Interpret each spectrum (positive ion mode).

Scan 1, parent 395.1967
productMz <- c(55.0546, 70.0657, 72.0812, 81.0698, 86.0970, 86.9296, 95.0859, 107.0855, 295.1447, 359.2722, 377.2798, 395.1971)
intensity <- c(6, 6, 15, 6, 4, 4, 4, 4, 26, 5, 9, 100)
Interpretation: Ion formula probably C23H27N2O4+. Another ion of the same compound would help confirm this. (p = 0.55). RT 3.5 min.
Annotated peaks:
55.0546 C4H7+
70.0657 C4H8N+
72.0812 C4H10N+
81.0698 C6H9+
86.0970 C5H12N+
95.0859 C7H11+
107.0855 C8H11+
295.1447 C18H19N2O2+
395.1971 C23H27N2O4+ (precursor)

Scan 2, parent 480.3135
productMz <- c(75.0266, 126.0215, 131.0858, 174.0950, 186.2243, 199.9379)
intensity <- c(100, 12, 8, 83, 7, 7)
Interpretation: [M+H]+ of C27H45NO4S; best candidate, uncertain: CSCCNC(=O)CCC(C)C1CCC2C3C(=O)CC4CC(O)CCC4(C)C3CC(O)C12C. (p = 0.52). RT 3.7 min.
Candidates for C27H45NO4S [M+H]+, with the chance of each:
CSCCNC(=O)CCC(C)C1CCC2C3C(=O)CC4CC(O)CCC4(C)C3CC(O)C12C, p=52%
something else, p=48%
Annotated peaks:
75.0266 C3H7S+
126.0215 C2H8NO3S+
131.0858 C10H11+
174.0950 C8H16NOS+

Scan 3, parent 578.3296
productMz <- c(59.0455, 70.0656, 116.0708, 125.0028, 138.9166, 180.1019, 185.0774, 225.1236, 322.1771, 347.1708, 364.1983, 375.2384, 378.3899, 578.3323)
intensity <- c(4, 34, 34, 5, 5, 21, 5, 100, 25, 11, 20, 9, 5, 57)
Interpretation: By mass alone: 116.0708 C5H10NO2+, 70.0656 C4H8N+. Often a marker: 70.0656 (proline immonium); isomers are possible. RT 3.6 min.

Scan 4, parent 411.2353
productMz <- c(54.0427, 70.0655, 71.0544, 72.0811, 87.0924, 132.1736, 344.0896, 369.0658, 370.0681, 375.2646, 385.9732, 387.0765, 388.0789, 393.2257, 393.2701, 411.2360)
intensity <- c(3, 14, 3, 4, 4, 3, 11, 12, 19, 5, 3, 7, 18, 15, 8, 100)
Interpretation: Losses from the precursor: H2O to 393.2257. By mass alone: 87.0924 C4H11N2+, 72.0811 C4H10N+, 70.0655 C4H8N+. Often a marker: 70.0655 (proline immonium); isomers are possible. RT 3.4 min.

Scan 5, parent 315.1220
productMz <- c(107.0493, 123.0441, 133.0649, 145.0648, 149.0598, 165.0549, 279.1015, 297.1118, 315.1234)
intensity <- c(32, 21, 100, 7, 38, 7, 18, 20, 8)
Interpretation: Tentatively 6-Hydroxyenterolactone, O=C1OCC(Cc2cccc(O)c2)C1Cc1cc(O)ccc1O or a related isomer (C18H18O5, [M+H]+). Class: Furanoid lignans. (p = 0.52). RT 3.6 min.
Candidates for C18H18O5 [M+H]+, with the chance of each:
5-Hydroxyenterolactone, O=C1OCC(Cc2cccc(O)c2)C1Cc1cc(O)cc(O)c1, p=26%
4'-Hydroxyenterolactone, O=C1OCC(Cc2ccc(O)c(O)c2)C1Cc1cccc(O)c1, p=10%
4-Hydroxyenterolactone, O=C1OCC(Cc2cccc(O)c2)C1Cc1ccc(O)c(O)c1, p=8%
6'-Hydroxyenterolactone, O=C1OCC(Cc2cc(O)ccc2O)C1Cc1cccc(O)c1, p=4%
6-Hydroxyenterolactone, O=C1OCC(Cc2cccc(O)c2)C1Cc1cc(O)ccc1O, p=4%
something else, p=48%
Annotated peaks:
107.0493 C7H7O+
123.0441 C7H7O2+
133.0649 C9H9O+
145.0648 C10H9O+
149.0598 C9H9O2+
165.0549 C9H9O3+
279.1015 C18H15O3+ (2 H2O lost)
297.1118 C18H17O4+ (H2O lost)
315.1234 C18H19O5+ (precursor)

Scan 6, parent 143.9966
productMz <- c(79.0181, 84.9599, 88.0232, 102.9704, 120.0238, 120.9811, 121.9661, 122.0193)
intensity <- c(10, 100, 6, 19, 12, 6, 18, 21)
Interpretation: Reads as inorganic or metal-containing ion. This scan alone may not settle the call. (p = 0.78). RT 3.7 min.

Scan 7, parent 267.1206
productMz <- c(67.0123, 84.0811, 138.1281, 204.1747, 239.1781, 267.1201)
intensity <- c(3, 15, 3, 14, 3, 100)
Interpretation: By mass alone: 84.0811 C5H10N+. Often a marker: 84.0811 (lysine or pipecolate immonium); isomers are possible. RT 3.5 min.

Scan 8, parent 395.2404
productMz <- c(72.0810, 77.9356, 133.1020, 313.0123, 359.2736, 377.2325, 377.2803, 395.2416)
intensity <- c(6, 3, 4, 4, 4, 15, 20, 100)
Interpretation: By mass alone: 133.1020 C10H13+, 72.0810 C4H10N+. RT 3.6 min.

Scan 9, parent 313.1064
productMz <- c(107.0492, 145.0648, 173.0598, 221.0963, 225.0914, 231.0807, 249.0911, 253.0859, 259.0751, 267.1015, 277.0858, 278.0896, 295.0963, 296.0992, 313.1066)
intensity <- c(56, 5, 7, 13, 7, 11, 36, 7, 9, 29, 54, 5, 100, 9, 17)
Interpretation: C18H17O5+; most likely C18H16O5 as [M+H]+. No structure assigned. (p = 0.85). RT 3.4 min.
Annotated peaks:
107.0492 C7H7O+
145.0648 C10H9O+
173.0598 C11H9O2+
221.0963 C16H13O+ (C2H4O4 lost)
225.0914 C15H13O2+ (C3H4O3 lost)
231.0807 C17H11O+ (CH6O4 lost)
249.0911 C17H13O2+ (CH2O2 + H2O lost)
253.0859 C16H13O3+ (C2H4O2 lost)
259.0751 C18H11O2+ (3 H2O lost)
267.1015 C17H15O3+ (CH2O2 lost)
277.0858 C18H13O3+ (2 H2O lost)
295.0963 C18H15O4+ (H2O lost)
313.1066 C18H17O5+ (precursor)

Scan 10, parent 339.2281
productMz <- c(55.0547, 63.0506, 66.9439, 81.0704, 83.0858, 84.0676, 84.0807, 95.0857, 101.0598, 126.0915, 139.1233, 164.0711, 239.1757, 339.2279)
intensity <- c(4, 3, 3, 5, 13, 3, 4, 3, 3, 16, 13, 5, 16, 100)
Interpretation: C18H31N2O4+; most likely C18H30N2O4 as [M+H]+. No structure assigned. (p = 0.71). RT 3.5 min.
Annotated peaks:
55.0547 C4H7+
81.0704 C6H9+
83.0858 C6H11+
84.0807 C5H10N+
95.0857 C7H11+
101.0598 C5H9O2+
126.0915 C7H12NO+
139.1233 C8H15N2+
164.0711 C9H10NO2+
239.1757 C13H23N2O2+
339.2279 C18H31N2O4+ (precursor)

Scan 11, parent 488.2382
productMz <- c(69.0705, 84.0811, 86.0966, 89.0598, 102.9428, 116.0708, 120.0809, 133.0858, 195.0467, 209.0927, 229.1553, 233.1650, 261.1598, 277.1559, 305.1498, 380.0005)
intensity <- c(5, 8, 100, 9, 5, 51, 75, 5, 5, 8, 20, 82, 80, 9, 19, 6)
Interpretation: By mass alone: 120.0809 C8H10N+, 116.0708 C5H10NO2+, 89.0598 C4H9O2+, 86.0966 C5H12N+, 84.0811 C5H10N+. Often a marker: 120.0809 (phenylalanine immonium), 86.0966 (leucine or isoleucine immonium); isomers are possible. Ranked ion formulas (unconfirmed): C25H34N3O7+ (91% of fragment height). RT 3.5 min.

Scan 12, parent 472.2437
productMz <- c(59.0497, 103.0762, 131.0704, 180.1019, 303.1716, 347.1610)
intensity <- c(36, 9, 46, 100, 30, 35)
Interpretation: Ion formula C25H34N3O6+; adduct and structure open. This scan alone may not settle the call. (p = 0.91). RT 3.8 min.
Annotated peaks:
59.0497 C3H7O+
103.0762 C5H11O2+
131.0704 C6H11O3+
180.1019 C10H14NO2+
303.1716 C17H23N2O3+
347.1610 C18H23N2O5+

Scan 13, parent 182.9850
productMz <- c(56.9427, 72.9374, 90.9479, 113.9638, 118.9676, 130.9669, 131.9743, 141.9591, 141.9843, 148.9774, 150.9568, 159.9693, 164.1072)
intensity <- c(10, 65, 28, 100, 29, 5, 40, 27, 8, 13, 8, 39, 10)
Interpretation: Reads as inorganic or metal-containing ion. (p = 0.80). RT 3.6 min.

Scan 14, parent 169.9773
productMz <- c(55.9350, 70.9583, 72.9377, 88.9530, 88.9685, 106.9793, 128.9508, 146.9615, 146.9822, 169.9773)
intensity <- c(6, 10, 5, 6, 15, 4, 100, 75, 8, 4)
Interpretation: Reads as inorganic or metal-containing ion. (p = 0.80). RT 3.7 min.

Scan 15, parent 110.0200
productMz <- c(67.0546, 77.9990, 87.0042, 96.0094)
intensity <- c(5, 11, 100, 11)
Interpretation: Reads as magnesium adduct ion (MgC2H4N3O+). This scan alone may not settle the call. (p = 0.90). RT 3.5 min.

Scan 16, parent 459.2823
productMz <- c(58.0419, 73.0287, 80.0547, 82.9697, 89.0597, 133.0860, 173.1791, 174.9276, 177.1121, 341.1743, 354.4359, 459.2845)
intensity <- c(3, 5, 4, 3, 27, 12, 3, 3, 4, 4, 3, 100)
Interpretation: By mass alone: 133.0860 C6H13O3+, 89.0597 C4H9O2+, 73.0287 C3H5O2+. Often a marker: 133.0860 (polyethylene glycol unit), 89.0597 (polyethylene glycol unit); isomers are possible. Ranked ion formulas (unconfirmed): C24H40N2NaO5+ (65% of fragment height). RT 3.8 min.

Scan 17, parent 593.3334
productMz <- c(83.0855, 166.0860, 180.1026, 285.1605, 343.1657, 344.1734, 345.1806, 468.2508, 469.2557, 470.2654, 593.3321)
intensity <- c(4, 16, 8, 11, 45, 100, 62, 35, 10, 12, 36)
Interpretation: C33H45N4O6+; most likely C33H44N4O6 as [M+H]+. No structure assigned. Class: Tetrapyrroles and derivatives. (p = 0.85). RT 3.8 min.
Candidates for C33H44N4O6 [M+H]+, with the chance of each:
CCC1=C(C)C(=O)NC1CC1=NC(=Cc2[nH]c(CC3NC(=O)C(CC)C3C)c(C)c2CCC(=O)O)C(CCC(=O)O)=C1C (in silico), p=12%
CCC=C(C)C(Cc1[nH]c(C=C2N=C(CC3NC(=O)C(C)=C3CC)C(C)=C2CCC(=O)O)c(CCC(=O)O)c1C)NC=O, p=4%
something else, p=84%
Annotated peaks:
83.0855 C6H11+
166.0860 C9H12NO2+
180.1026 C10H14NO2+
285.1605 C17H21N2O2+
343.1657 C19H23N2O4+
344.1734 C19H24N2O4+•
345.1806 C19H25N2O4+
468.2508 C26H34N3O5+
470.2654 C26H36N3O5+
593.3321 C33H45N4O6+ (precursor)

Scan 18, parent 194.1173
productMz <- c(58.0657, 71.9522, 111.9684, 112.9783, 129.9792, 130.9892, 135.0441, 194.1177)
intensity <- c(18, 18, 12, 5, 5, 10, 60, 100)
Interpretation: C11H16NO2+; most likely C11H16NO2 as [M]+. No structure assigned. (p = 0.81). RT 3.6 min.
Candidates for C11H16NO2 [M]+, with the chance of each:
(4-carboxyphenyl)methyl-trimethylazanium, C[N+](C)(C)Cc1ccc(C(=O)O)cc1, p=48%
(3-carboxyphenyl)methyl-trimethylazanium, C[N+](C)(C)Cc1cccc(C(=O)O)c1, p=3%
something else, p=49%
Annotated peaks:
58.0657 C3H8N+
135.0441 C8H7O2+ (C3H9N lost)
194.1177 C11H16NO2+ (precursor)

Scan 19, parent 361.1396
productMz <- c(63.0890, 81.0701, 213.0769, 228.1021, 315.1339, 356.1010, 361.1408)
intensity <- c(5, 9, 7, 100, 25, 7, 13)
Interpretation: Ion formula probably C18H21N2O6+. (p = 0.84). RT 3.6 min.
Annotated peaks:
81.0701 C6H9+
213.0769 C10H13O5+
228.1021 C14H14NO2+
315.1339 C17H19N2O4+ (CH2O2 lost)
361.1408 C18H21N2O6+ (precursor)

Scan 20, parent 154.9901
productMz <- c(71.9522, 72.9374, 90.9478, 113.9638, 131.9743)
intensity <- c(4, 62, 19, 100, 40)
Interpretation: Reads as inorganic or metal-containing ion. (p = 0.80). RT 3.8 min.

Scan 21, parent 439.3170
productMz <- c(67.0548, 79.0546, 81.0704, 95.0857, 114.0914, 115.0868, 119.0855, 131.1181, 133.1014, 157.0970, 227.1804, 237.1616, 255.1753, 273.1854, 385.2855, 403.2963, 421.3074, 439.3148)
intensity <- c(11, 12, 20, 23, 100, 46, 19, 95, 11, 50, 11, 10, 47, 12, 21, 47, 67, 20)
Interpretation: C24H43N2O5+; most likely C24H42N2O5 as [M+H]+. No structure assigned. (p = 0.85). RT 3.5 min.
Annotated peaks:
67.0548 C5H7+
79.0546 C6H7+
81.0704 C6H9+
95.0857 C7H11+
114.0914 C6H12NO+
115.0868 C5H11N2O+
119.0855 C9H11+
131.1181 C6H15N2O+
133.1014 C10H13+
157.0970 C7H13N2O2+
227.1804 C17H23+
385.2855 C24H37N2O2+ (3 H2O lost)
403.2963 C24H39N2O3+ (2 H2O lost)
421.3074 C24H41N2O4+ (H2O lost)
439.3148 C24H43N2O5+ (precursor)

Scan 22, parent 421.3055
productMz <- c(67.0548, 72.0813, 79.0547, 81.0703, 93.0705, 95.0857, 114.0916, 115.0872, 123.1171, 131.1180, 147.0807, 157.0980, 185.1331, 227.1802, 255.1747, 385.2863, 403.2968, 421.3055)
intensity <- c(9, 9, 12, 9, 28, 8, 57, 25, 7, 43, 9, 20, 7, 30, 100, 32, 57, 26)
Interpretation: Losses from the precursor: H2O to 403.2968, 2 H2O to 385.2863. Ranked ion formulas (unconfirmed): C24H41N2O4+ (86% of fragment height). Top candidate: [M+H]+ of C24H40N2O4. Assuming C24H41N2O4+: main product ions: 403.2968 C24H39N2O3+, 385.2863 C24H37N2O2+, 227.1802 C17H23+, 185.1331 C14H17+, 157.0980 C7H13N2O2+, 147.0807 C10H11O+, 131.1180 C6H15N2O+, 123.1171 C9H15+, 115.0872 C5H11N2O+, 114.0916 C6H12NO+, 95.0857 C7H11+, 93.0705 C7H9+, 81.0703 C6H9+, 79.0547 C6H7+, 72.0813 C4H10N+, 67.0548 C5H7+. RT 3.7 min.

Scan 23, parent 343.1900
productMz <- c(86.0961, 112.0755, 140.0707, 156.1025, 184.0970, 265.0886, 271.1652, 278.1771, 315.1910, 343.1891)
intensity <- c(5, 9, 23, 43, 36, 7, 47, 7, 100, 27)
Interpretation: Ion formula probably C21H27O4+. Another ion of the same compound would help confirm this. Some main peaks are unassigned, so the spectrum may be mixed. RT 3.4 min.

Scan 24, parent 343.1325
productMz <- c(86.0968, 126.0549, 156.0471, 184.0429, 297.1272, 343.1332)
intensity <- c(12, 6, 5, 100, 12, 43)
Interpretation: Ion formula probably C15H23N2O5S+. (p = 0.66). RT 3.5 min.
Annotated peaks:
86.0968 C5H12N+
126.0549 C6H8NO2+
156.0471 C7H10NOS+
184.0429 C8H10NO2S+
297.1272 C14H21N2O3S+ (CH2O2 lost)
343.1332 C15H23N2O5S+ (precursor)

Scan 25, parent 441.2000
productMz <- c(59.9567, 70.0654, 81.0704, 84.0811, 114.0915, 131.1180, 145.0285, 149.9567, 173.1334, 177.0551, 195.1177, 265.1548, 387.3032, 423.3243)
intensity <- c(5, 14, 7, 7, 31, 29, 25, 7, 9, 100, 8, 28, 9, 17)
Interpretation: C24H29N2O6+; most likely C24H28N2O6 as [M+H]+. No structure assigned. Class: Cinnamic acids and derivatives. (p = 0.87). RT 3.7 min.
Candidates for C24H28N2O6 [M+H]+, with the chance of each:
Diferuloyl putrescine, COc1cc(C=CC(=O)NCCCCNC(=O)C=Cc2ccc(O)c(OC)c2)ccc1O, p=30%
COc1cc(C=CC(=O)N(CCCCN)C(=O)C=Cc2ccc(O)c(OC)c2)ccc1O, p=3%
COc1cc(C=CC(=O)NCCC(O)CCNC(=O)C=Cc2ccc(O)cc2)ccc1O, p=3%
something else, p=64%
Annotated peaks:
70.0654 C4H8N+
81.0704 C6H9+
84.0811 C5H10N+
114.0915 C6H12NO+
131.1180 C6H15N2O+
145.0285 C9H5O2+
173.1334 C13H17+
177.0551 C10H9O3+
195.1177 C15H15+
265.1548 C14H21N2O3+

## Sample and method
Source: Rattus norvegicus
Mass spectrometer: Q Exactive
Preparation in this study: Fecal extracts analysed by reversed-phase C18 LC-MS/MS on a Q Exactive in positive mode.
Sample: material: feces; treatment: control diet
Dataset: ONR Primary - Rat - fecal
